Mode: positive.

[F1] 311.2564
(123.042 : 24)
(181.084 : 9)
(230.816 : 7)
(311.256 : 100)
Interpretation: A weak lead: MG O-14:0, C17H36O3, [M+Na]+. Estimated probability 0.52. Retention 5.7 min.

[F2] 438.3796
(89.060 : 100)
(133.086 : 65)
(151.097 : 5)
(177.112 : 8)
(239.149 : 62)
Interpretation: Likely formula C23H48O6 ([M+NH4]+, ion C23H52NO6+). Likely class: Organooxygen compounds. Estimated probability 0.90. Retention 6.0 min.
Possible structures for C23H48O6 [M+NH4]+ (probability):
- 2-[2-[2-[2-(2-tridecoxyethoxy)ethoxy]ethoxy]ethoxy]ethanol, CCCCCCCCCCCCCOCCOCCOCCOCCOCCO 20%
- CCCCCCCCCCCC(C)OCCOCCOCCOCCOCCO (in silico) 11%
- none of these 69%

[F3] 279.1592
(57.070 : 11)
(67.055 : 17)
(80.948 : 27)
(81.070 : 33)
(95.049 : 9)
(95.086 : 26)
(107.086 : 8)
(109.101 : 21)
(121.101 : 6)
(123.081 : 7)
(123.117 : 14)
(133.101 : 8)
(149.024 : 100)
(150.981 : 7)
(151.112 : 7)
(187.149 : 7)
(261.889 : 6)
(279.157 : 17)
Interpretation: Assigned ions: 149.024 C8H5O3+, 81.070 C6H9+. Tentatively Dibutyl phthalate, CCCCOC(=O)c1ccccc1C(=O)OCCCC or a related isomer (C16H22O4, [M+H]+). Estimated probability 0.64. Retention 5.5 min.
Possible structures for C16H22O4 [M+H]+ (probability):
- Dibutyl phthalate, CCCCOC(=O)c1ccccc1C(=O)OCCCC 64%
- Diisobutyl phthalate, CC(C)COC(=O)c1ccccc1C(=O)OCC(C)C 6%
- none of these 30%

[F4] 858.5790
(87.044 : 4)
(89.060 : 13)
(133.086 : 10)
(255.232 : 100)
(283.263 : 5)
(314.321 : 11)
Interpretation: By mass alone: 133.086 C6H13O3+, 89.060 C4H9O2+. Retention 5.9 min.

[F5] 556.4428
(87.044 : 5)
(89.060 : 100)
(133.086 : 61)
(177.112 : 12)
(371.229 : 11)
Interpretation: Peaks explained: 177.112 C8H17O4+, 133.086 C6H13O3+, 89.060 C4H9O2+, 87.044 C4H7O2+. [M+NH4]+ of C28H58O9; probably Octaethylene glycol monododecyl ether, CCCCCCCCCCCCOCCOCCOCCOCCOCCOCCOCCOCCO or a near isomer. Likely class: Organooxygen compounds. Estimated probability 0.74. Retention 5.7 min.
Possible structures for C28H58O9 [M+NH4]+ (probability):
- Octaethylene glycol monododecyl ether, CCCCCCCCCCCCOCCOCCOCCOCCOCCOCCOCCOCCO 74%
- none of these 26%

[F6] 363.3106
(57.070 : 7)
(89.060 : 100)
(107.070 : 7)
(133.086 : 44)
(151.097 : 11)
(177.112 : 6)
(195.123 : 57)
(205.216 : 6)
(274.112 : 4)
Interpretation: Tentatively 3,6,9,12-Tetraoxatetracosan-1-ol, CCCCCCCCCCCCOCCOCCOCCOCCO or a related isomer (C20H42O5, [M+H]+). Estimated probability 0.50. Retention 5.7 min.
Possible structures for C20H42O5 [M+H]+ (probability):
- 3,6,9,12-Tetraoxatetracosan-1-ol, CCCCCCCCCCCCOCCOCCOCCOCCO 50%
- 2-[2-[2-(2-dodecan-2-yloxyethoxy)ethoxy]ethoxy]ethanol, CCCCCCCCCCC(C)OCCOCCOCCOCCO 8%
- none of these 42%

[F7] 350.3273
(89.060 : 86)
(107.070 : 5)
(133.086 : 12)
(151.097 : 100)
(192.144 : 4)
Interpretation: Fragment formulas: 151.097 C6H15O4+, 107.070 C4H11O3+. Tentatively 2-[2-(2-tridecoxyethoxy)ethoxy]ethanol, CCCCCCCCCCCCCOCCOCCOCCO or a related isomer (C19H40O4, [M+NH4]+). Likely class: Organooxygen compounds. Estimated probability 0.50. Retention 6.0 min.
Possible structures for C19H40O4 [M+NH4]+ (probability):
- 2-[2-(2-tridecoxyethoxy)ethoxy]ethanol, CCCCCCCCCCCCCOCCOCCOCCO 50%
- 2-[2-(2-tridecan-2-yloxyethoxy)ethoxy]ethanol, CCCCCCCCCCCC(C)OCCOCCOCCO 9%
- none of these 41%

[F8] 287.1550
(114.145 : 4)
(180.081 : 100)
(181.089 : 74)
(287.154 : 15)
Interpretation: Likely formula C20H18N2 ([M+H]+, ion C20H19N2+). Estimated probability 0.86. Retention 5.5 min.

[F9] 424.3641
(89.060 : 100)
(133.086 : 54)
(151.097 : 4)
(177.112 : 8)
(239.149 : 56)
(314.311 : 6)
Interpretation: Fragments: 239.149 C10H23O6+, 151.097 C6H15O4+. [M+NH4]+ of C22H46O6; probably Laureth-5, CCCCCCCCCCCCOCCOCCOCCOCCOCCO or a near isomer. Likely class: Organooxygen compounds. Estimated probability 0.77. Retention 5.7 min.
Possible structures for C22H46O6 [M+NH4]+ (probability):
- Laureth-5, CCCCCCCCCCCCOCCOCCOCCOCCOCCO 49%
- CCCCCCCCCCC(C)OCCOCCOCCOCCOCCO 17%
- CCCCCCCCCC(CC)OCCOCCOCCOCCOCCO 9%
- CCCCCCCC(CCCC)OCCOCCOCCOCCOCCO 4%
- none of these 21%

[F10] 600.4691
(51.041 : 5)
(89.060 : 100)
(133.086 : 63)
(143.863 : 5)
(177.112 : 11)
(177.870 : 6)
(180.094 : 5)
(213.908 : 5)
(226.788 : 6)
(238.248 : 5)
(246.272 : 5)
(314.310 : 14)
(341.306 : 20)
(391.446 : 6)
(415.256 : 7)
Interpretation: [M+NH4]+ of C30H62O10; probably Polidocanol, CCCCCCCCCCCCOCCOCCOCCOCCOCCOCCOCCOCCOCCO or a near isomer. A better scan would help confirm this. Estimated probability 0.70. Retention 5.7 min.
Possible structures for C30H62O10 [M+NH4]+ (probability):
- Polidocanol, CCCCCCCCCCCCOCCOCCOCCOCCOCCOCCOCCOCCOCCO 70%
- none of these 30%

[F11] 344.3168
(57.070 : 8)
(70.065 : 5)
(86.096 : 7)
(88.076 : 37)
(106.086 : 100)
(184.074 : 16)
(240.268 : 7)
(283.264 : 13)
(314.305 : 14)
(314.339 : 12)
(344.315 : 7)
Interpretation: Mass differences fit CH2O to 314.305. Main product ions: 106.086 C4H12NO2+, 88.076 C4H10NO+. [M+H]+ of C20H41NO3; probably N,N-bis(2-hydroxyethyl)hexadecanamide, CCCCCCCCCCCCCCCC(=O)N(CCO)CCO or a near isomer. Likely class: Fatty Acyls. Estimated probability 0.73. Retention 5.8 min.
Possible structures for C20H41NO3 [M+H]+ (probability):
- N,N-bis(2-hydroxyethyl)hexadecanamide, CCCCCCCCCCCCCCCC(=O)N(CCO)CCO 73%
- none of these 27%

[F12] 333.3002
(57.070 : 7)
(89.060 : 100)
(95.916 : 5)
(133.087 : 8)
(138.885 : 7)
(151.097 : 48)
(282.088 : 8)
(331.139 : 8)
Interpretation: Main product ions: 151.097 C6H15O4+, 57.070 C4H9+. Tentatively 2-[2-(2-tridecoxyethoxy)ethoxy]ethanol, CCCCCCCCCCCCCOCCOCCOCCO or a related isomer (C19H40O4, [M+H]+). Estimated probability 0.68. Retention 6.0 min.
Possible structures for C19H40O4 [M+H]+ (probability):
- 2-[2-(2-tridecoxyethoxy)ethoxy]ethanol, CCCCCCCCCCCCCOCCOCCOCCO 68%
- none of these 32%

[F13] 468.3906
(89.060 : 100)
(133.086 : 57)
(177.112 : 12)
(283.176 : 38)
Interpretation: Likely formula C24H50O7 ([M+NH4]+, ion C24H54NO7+). Estimated probability 0.84. Retention 5.7 min.
Possible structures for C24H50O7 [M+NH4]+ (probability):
- Hexaethylene glycol monododecyl ether, CCCCCCCCCCCCOCCOCCOCCOCCOCCOCCO 38%
- CCCCCCCCCCC(C)OCCOCCOCCOCCOCCOCCO (in silico) 5%
- none of these 57%

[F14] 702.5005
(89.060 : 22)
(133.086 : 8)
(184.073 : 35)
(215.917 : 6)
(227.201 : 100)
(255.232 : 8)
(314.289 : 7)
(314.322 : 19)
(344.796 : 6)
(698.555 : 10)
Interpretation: By mass alone: 133.086 C6H13O3+, 89.060 C4H9O2+. Commonly read as 89.060 (polyethylene glycol unit), though other structures fit. Retention 5.5 min.

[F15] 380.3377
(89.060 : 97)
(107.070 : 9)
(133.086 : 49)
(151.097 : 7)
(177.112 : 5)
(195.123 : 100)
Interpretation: Fragment formulas: 195.123 C8H19O5+, 151.097 C6H15O4+, 107.070 C4H11O3+. Tentatively 3,6,9,12-Tetraoxatetracosan-1-ol, CCCCCCCCCCCCOCCOCCOCCOCCO or a related isomer (C20H42O5, [M+NH4]+). Likely class: Organooxygen compounds. Estimated probability 0.69. Retention 5.7 min.
Possible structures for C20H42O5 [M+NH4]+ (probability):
- 3,6,9,12-Tetraoxatetracosan-1-ol, CCCCCCCCCCCCOCCOCCOCCOCCO 69%
- 2-[2-[2-(2-dodecan-2-yloxyethoxy)ethoxy]ethoxy]ethanol, CCCCCCCCCCC(C)OCCOCCOCCOCCO 9%
- 2-[2-[2-(2-dodecan-3-yloxyethoxy)ethoxy]ethoxy]ethanol, CCCCCCCCCC(CC)OCCOCCOCCOCCO 6%
- none of these 16%

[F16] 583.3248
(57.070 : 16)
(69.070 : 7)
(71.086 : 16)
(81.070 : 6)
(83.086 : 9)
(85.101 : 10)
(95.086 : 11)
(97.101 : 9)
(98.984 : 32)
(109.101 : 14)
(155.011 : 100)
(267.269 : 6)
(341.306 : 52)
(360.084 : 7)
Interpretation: Assigned ions: 341.306 C21H41O3+, 155.011 C3H8O5P+. Probably LPI 18:0, C27H53O12P, as [M+H-H2O]+. Estimated probability 0.82. Retention 5.6 min.

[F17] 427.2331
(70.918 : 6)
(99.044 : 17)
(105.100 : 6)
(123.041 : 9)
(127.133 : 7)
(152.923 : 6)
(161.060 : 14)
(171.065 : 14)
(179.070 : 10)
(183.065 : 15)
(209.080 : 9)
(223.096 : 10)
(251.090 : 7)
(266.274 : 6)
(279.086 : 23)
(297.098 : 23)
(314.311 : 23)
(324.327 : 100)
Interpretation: By mass alone: 171.065 C8H11O4+, 99.044 C5H7O2+. Retention 5.6 min.

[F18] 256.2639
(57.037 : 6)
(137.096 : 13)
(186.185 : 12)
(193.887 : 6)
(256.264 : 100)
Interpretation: Likely formula C16H33NO ([M+H]+, ion C16H34NO+). Retention 5.8 min.

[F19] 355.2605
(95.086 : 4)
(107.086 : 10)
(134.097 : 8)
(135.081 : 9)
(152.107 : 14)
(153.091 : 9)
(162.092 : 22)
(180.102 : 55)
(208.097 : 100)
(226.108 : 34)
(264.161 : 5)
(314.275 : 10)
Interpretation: Assigned ions: 226.108 C11H16NO4+, 180.102 C10H14NO2+, 162.092 C10H12NO+, 152.107 C9H14NO+. Likely formula C19H31NO4 ([M+NH4]+, ion C19H35N2O4+). Estimated probability 0.89. Retention 5.6 min.

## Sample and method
Organism or sample type: Homo sapiens
Acquired on: Q Exactive
Run details: material: plasma; clinical group: osteoarthritis
Study: 05122022 Osteoarthritis plasma
MassIVE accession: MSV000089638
